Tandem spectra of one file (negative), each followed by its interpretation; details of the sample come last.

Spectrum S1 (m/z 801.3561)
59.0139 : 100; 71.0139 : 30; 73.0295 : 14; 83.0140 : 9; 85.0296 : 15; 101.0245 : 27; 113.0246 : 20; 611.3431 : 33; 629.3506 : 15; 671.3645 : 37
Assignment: Ion formula probably C38H57O18-. CE 27.5.
Peak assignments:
  671.3645 C34H55O13-
  611.3431 C32H51O11-
  113.0246 C5H5O3-
  101.0245 C4H5O3-
  85.0296 C4H5O2-
  83.0140 C4H3O2-
  73.0295 C3H5O2-
  71.0139 C3H3O2-
  59.0139 C2H3O2-

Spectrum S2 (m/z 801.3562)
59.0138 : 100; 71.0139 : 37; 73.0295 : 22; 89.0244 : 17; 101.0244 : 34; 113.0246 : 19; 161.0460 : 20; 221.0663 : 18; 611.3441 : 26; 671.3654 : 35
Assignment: Ion formula probably C38H57O18-. CE 27.5.
Peak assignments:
  671.3654 C34H55O13-
  611.3441 C32H51O11-
  221.0663 C8H13O7-
  161.0460 C6H9O5-
  113.0246 C5H5O3-
  101.0244 C4H5O3-
  89.0244 C3H5O3-
  73.0295 C3H5O2-
  71.0139 C3H3O2-
  59.0138 C2H3O2-

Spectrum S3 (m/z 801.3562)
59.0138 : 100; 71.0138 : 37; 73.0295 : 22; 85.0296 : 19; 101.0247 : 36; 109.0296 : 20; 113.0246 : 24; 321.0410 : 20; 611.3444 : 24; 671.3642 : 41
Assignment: Ion formula probably C38H57O18-. CE 27.5.
Peak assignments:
  671.3642 C34H55O13-
  611.3444 C32H51O11-
  113.0246 C5H5O3-
  109.0296 C6H5O2-
  101.0247 C4H5O3-
  85.0296 C4H5O2-
  73.0295 C3H5O2-
  71.0138 C3H3O2-
  59.0138 C2H3O2-

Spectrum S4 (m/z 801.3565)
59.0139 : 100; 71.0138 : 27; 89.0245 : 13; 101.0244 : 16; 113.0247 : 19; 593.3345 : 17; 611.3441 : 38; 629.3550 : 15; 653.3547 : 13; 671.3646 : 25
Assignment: Ion formula probably C38H57O18-. CE 27.5.
Peak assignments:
  671.3646 C34H55O13-
  653.3547 C34H53O12-
  629.3550 C32H53O12-
  611.3441 C32H51O11-
  593.3345 C32H49O10-
  113.0247 C5H5O3-
  101.0244 C4H5O3-
  89.0245 C3H5O3-
  71.0138 C3H3O2-
  59.0139 C2H3O2-

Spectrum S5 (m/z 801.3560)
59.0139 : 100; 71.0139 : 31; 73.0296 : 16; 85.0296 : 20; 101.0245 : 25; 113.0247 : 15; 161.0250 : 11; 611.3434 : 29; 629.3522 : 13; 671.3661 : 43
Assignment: Ion formula probably C38H57O18-. CE 27.5.
Peak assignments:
  671.3661 C34H55O13-
  611.3434 C32H51O11-
  161.0250 C9H5O3-
  113.0247 C5H5O3-
  101.0245 C4H5O3-
  85.0296 C4H5O2-
  73.0296 C3H5O2-
  71.0139 C3H3O2-
  59.0139 C2H3O2-

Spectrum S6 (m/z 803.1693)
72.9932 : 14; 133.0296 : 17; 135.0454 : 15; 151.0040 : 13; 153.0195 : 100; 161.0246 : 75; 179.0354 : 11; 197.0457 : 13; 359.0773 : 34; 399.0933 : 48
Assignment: By mass alone: 72.9932 C2HO3-. CE 27.5.

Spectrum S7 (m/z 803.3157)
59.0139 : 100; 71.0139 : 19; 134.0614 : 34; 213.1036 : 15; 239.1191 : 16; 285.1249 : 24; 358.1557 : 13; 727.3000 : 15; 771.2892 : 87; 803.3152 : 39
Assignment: [M-H]- of C41H48N4O13; a weak lead is Ep-PxB-5, C=CC1=C(C)C(=Cc2[nH]c(C3c4[nH]c(Cc5[nH]c(C=O)c(C)c5CCOC5OC(CO)C(O)C(O)C5O)c(C)c4C(=O)C3C(=O)OC)c(CCC(=O)O)c2C)NC1=O or something close to it. Likely class: Tetrapyrroles and derivatives. CE 27.5.
Peak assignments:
  803.3152 C41H47N4O13- (precursor)
  771.2892 C40H43N4O12-
  727.3000 C39H43N4O10-
  358.1557 C22H20N3O2-
  285.1249 C16H17N2O3-
  239.1191 C15H15N2O-
  213.1036 C13H13N2O-
  134.0614 C8H8NO-
  71.0139 C3H3O2-
  59.0139 C2H3O2-
Structure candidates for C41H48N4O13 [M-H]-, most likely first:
  Ep-PxB-5, C=CC1=C(C)C(=Cc2[nH]c(C3c4[nH]c(Cc5[nH]c(C=O)c(C)c5CCOC5OC(CO)C(O)C(O)C5O)c(C)c4C(=O)C3C(=O)OC)c(CCC(=O)O)c2C)NC1=O 0.51
  other 0.49

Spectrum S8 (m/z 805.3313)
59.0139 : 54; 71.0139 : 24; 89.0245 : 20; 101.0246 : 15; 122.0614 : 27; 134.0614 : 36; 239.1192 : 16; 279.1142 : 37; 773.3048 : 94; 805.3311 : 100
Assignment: [M-H]- of C41H50N4O13; a weak lead is C=CC1=C(C)C(Cc2[nH]c(C3c4[nH]c(Cc5[nH]c(C=O)c(C)c5CCOC5OC(CO)C(O)C(O)C5O)c(C)c4C(=O)C3C(=O)OC)c(CCC(=O)O)c2C)NC1=O or something close to it. CE 27.5.
Peak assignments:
  805.3311 C41H49N4O13- (precursor)
  773.3048 C40H45N4O12-
  279.1142 C17H15N2O2-
  239.1192 C15H15N2O-
  134.0614 C8H8NO-
  122.0614 C7H8NO-
  101.0246 C4H5O3-
  89.0245 C3H5O3-
  71.0139 C3H3O2-
  59.0139 C2H3O2-
Structure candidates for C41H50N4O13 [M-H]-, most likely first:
  C=CC1=C(C)C(Cc2[nH]c(C3c4[nH]c(Cc5[nH]c(C=O)c(C)c5CCOC5OC(CO)C(O)C(O)C5O)c(C)c4C(=O)C3C(=O)OC)c(CCC(=O)O)c2C)NC1=O 0.62
  other 0.38

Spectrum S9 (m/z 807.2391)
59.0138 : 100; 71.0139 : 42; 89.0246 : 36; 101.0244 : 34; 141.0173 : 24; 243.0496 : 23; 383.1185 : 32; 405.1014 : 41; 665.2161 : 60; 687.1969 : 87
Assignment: By mass alone: 101.0244 C4H5O3-, 89.0246 C3H5O3-, 71.0139 C3H3O2-, 59.0138 C2H3O2-. Often a marker: 89.0246 (lactate); isomers are possible. CE 27.5.

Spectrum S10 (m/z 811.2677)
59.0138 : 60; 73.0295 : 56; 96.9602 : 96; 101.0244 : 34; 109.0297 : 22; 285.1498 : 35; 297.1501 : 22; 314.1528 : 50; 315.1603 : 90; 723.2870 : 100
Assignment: By mass alone: 109.0297 C6H5O2-, 101.0244 C4H5O3-, 73.0295 C3H5O2-, 59.0138 C2H3O2-. CE 27.5.

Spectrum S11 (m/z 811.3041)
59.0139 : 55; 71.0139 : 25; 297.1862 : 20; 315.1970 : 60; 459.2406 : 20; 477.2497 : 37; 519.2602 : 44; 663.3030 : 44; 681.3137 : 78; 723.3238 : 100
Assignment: Likely formula C38H52O19 ([M-H]-, ion C38H51O19-). CE 27.5.
Peak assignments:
  723.3238 C36H51O15-
  681.3137 C34H49O14-
  663.3030 C34H47O13-
  519.2602 C28H39O9-
  477.2497 C26H37O8-
  459.2406 C26H35O7-
  315.1970 C20H27O3-
  297.1862 C20H25O2-
  71.0139 C3H3O2-
  59.0139 C2H3O2-

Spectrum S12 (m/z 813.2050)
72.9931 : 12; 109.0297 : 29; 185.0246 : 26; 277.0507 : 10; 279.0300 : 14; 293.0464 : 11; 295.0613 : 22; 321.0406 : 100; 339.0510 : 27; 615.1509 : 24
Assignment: By mass alone: 109.0297 C6H5O2-, 72.9931 C2HO3-. CE 27.5.

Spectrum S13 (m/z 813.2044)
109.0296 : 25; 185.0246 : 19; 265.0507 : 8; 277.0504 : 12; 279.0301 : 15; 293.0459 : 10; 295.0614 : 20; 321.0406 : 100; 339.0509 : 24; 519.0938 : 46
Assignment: By mass alone: 109.0296 C6H5O2-. CE 27.5.

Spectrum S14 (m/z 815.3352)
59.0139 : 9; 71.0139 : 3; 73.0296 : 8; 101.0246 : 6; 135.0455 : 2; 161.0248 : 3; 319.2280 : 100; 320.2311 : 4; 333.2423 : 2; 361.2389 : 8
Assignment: By mass alone: 101.0246 C4H5O3-, 73.0296 C3H5O2-, 59.0139 C2H3O2-. CE 27.5.

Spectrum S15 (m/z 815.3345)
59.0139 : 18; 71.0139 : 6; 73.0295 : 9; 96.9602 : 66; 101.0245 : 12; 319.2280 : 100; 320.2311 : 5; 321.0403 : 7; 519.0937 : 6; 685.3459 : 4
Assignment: By mass alone: 101.0245 C4H5O3-, 73.0295 C3H5O2-, 71.0139 C3H3O2-, 59.0139 C2H3O2-. CE 27.5.

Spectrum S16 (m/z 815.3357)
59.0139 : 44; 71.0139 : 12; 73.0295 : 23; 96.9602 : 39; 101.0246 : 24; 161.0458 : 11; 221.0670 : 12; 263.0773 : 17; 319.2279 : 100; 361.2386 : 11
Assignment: By mass alone: 161.0458 C6H9O5-, 101.0246 C4H5O3-, 73.0295 C3H5O2-, 71.0139 C3H3O2-, 59.0139 C2H3O2-. CE 27.5.

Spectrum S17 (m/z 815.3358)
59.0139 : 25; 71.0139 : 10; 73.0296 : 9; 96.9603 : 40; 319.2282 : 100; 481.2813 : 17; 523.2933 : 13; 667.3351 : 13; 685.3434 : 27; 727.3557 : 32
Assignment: By mass alone: 73.0296 C3H5O2-, 71.0139 C3H3O2-, 59.0139 C2H3O2-. CE 27.5.

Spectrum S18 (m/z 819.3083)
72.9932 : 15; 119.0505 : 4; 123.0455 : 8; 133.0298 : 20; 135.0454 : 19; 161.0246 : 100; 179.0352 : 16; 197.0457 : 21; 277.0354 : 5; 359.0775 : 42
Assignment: By mass alone: 123.0455 C7H7O2-, 72.9932 C2HO3-. CE 27.5.

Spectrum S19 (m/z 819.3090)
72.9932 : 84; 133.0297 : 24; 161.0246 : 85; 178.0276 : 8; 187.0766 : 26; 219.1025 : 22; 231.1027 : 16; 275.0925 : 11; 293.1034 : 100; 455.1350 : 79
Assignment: By mass alone: 72.9932 C2HO3-. CE 27.5.

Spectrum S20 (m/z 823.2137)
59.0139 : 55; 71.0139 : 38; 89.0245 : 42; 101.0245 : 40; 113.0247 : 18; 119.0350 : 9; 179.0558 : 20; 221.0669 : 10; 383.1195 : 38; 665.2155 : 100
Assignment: By mass alone: 119.0350 C4H7O4-, 113.0247 C5H5O3-, 101.0245 C4H5O3-, 89.0245 C3H5O3-, 71.0139 C3H3O2-, 59.0139 C2H3O2-. Often a marker: 113.0247 (hexuronic acid or hexose fragment), 89.0245 (lactate); isomers are possible. CE 27.5.

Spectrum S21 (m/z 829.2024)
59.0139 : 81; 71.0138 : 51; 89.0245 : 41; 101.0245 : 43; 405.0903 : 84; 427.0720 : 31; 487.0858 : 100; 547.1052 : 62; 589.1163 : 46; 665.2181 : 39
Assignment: By mass alone: 101.0245 C4H5O3-, 89.0245 C3H5O3-, 71.0138 C3H3O2-, 59.0139 C2H3O2-. Often a marker: 89.0245 (lactate); isomers are possible. CE 27.5.

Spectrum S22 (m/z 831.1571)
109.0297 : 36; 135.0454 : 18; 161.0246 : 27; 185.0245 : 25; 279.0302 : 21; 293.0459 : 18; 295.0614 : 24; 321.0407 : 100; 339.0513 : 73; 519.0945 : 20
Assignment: By mass alone: 109.0297 C6H5O2-. CE 27.5.

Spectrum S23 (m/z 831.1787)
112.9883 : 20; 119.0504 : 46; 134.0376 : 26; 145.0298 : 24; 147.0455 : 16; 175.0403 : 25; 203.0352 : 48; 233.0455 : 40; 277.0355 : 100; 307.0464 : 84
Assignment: Not annotated. CE 27.5.

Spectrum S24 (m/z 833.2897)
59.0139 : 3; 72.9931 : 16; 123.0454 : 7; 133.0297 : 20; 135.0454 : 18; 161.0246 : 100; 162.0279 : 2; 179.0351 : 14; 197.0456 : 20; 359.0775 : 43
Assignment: By mass alone: 123.0454 C7H7O2-, 72.9931 C2HO3-. CE 27.5.

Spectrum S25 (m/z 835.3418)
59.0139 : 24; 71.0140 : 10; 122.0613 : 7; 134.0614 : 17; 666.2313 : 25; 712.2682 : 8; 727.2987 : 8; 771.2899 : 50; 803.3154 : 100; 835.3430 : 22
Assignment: Ion formula probably C42H51N4O14-. CE 27.5.
Peak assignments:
  835.3430 C42H51N4O14- (precursor)
  803.3154 C41H47N4O13-
  771.2899 C40H43N4O12-
  666.2313 C33H36N3O12-
  134.0614 C8H8NO-
  122.0613 C7H8NO-
  71.0140 C3H3O2-
  59.0139 C2H3O2-

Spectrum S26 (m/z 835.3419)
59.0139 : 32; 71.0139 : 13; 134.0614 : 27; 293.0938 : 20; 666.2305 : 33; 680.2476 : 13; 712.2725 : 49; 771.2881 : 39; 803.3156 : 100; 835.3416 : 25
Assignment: Ion formula probably C42H51N4O14-. CE 27.5.
Peak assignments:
  835.3416 C42H51N4O14- (precursor)
  803.3156 C41H47N4O13-
  771.2881 C40H43N4O12-
  712.2725 C35H42N3O13-
  680.2476 C34H38N3O12-
  666.2305 C33H36N3O12-
  293.0938 C17H13N2O3-
  134.0614 C8H8NO-
  71.0139 C3H3O2-
  59.0139 C2H3O2-

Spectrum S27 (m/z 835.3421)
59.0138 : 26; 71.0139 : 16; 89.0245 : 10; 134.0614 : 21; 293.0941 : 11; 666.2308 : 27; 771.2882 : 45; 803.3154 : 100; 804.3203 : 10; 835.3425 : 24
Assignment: Ion formula probably C42H51N4O14-. CE 27.5.
Peak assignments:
  835.3425 C42H51N4O14- (precursor)
  803.3154 C41H47N4O13-
  771.2882 C40H43N4O12-
  666.2308 C33H36N3O12-
  293.0941 C17H13N2O3-
  134.0614 C8H8NO-
  89.0245 C3H5O3-
  71.0139 C3H3O2-
  59.0138 C2H3O2-

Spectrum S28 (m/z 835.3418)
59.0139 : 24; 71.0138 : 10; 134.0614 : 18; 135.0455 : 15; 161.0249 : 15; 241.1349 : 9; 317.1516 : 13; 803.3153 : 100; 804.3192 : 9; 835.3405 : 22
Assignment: Mass differences fit CH4O to 803.3153. By mass alone: 71.0138 C3H3O2-, 59.0139 C2H3O2-. CE 27.5.

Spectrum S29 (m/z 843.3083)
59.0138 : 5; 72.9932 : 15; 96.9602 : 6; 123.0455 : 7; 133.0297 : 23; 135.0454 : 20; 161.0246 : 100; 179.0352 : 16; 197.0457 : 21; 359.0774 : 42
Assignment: By mass alone: 123.0455 C7H7O2-, 72.9932 C2HO3-, 59.0138 C2H3O2-. CE 27.5.

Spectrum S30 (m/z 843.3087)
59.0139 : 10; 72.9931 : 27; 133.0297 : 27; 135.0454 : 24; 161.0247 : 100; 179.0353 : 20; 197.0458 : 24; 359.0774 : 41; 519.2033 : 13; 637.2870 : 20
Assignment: Mass differences fit C12H20O10 to 519.2033. By mass alone: 72.9931 C2HO3-, 59.0139 C2H3O2-. CE 27.5.

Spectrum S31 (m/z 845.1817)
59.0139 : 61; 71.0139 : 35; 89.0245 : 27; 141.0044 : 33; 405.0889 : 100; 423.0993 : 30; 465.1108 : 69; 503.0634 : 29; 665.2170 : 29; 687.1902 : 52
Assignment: By mass alone: 89.0245 C3H5O3-, 71.0139 C3H3O2-, 59.0139 C2H3O2-. Often a marker: 89.0245 (lactate); isomers are possible. CE 27.5.

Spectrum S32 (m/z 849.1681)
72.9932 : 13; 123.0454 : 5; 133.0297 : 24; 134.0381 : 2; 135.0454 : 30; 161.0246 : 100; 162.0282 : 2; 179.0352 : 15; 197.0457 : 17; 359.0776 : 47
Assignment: By mass alone: 123.0454 C7H7O2-, 72.9932 C2HO3-. CE 27.5.

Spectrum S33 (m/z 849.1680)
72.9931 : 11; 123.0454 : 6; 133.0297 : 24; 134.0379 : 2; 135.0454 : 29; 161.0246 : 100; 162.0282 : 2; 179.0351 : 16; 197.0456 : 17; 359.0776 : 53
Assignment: By mass alone: 123.0454 C7H7O2-, 72.9931 C2HO3-. CE 27.5.

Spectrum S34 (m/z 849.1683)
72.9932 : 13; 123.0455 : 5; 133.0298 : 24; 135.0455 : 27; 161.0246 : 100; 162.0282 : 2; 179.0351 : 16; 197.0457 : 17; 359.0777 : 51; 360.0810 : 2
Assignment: By mass alone: 123.0455 C7H7O2-, 72.9932 C2HO3-. CE 27.5.
